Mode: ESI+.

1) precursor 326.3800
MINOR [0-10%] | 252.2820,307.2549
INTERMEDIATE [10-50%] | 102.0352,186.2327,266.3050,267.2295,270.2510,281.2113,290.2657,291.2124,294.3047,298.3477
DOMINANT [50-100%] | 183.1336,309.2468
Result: Ion formula probably C22H48N+. Some main peaks are unassigned, so the spectrum may be mixed. Observed at 496 s.

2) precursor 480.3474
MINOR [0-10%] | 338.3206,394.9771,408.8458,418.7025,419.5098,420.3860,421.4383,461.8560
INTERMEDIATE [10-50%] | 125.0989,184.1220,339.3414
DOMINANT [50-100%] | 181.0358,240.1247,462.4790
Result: Ion formula probably C24H51NO6P+. A better scan would help confirm this. Observed at 501 s.

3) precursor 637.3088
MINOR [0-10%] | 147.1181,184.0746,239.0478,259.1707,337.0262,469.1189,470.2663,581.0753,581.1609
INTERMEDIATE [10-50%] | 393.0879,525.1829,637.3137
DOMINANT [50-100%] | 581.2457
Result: Losses from the precursor: C4H8 to 581.2457. Tentative formulas, best first: C33H51O8P2+ (89% of fragment height). Observed at 493 s.

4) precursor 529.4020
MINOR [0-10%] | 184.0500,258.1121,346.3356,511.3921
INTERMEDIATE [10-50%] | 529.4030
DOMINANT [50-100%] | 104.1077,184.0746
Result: Tentative formulas, best first: C32H53N2O4+ (89% of fragment height). If right, neutral C32H52N2O4, [M+H]+. Assuming C32H53N2O4+: fragment formulas: 511.3921 C32H51N2O3+, 104.1077 C5H14NO+. Observed at 491 s.

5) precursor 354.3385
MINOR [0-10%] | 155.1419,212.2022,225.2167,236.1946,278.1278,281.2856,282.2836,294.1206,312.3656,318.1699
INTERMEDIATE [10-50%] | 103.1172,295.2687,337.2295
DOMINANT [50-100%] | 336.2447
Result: Ion formula probably C22H44NO2+. Some main peaks are unassigned, so the spectrum may be mixed. Observed at 499 s.

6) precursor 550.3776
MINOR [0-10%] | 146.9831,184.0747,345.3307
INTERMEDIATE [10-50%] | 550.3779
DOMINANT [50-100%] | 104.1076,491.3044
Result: Losses from the precursor: C3H9N to 491.3044. Fragments with one fitting formula: 104.1076 C5H14NO+. Observed at 479 s.

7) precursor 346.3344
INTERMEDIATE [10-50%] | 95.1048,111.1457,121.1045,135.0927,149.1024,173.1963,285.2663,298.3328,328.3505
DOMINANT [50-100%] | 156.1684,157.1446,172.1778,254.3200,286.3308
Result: Fragments with one fitting formula: 135.0927 C8H11N2+. Observed at 473 s.

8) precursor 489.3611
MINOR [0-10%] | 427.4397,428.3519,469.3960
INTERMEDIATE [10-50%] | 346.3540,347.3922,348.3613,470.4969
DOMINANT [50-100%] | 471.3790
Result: Ion formula probably C30H49O5+. A better scan would help confirm this. Some main peaks are unassigned, so the spectrum may be mixed. Observed at 488 s.

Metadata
Species: Homo sapiens
Instrument: LTQ Orbitrap Velos
Preparation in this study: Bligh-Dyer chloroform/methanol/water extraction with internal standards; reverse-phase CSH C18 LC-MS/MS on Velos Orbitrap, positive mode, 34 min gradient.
Strain: HEK293T
Time: 48 h
Material: cells
Treatment: viral protein orf9c plasmid
Title: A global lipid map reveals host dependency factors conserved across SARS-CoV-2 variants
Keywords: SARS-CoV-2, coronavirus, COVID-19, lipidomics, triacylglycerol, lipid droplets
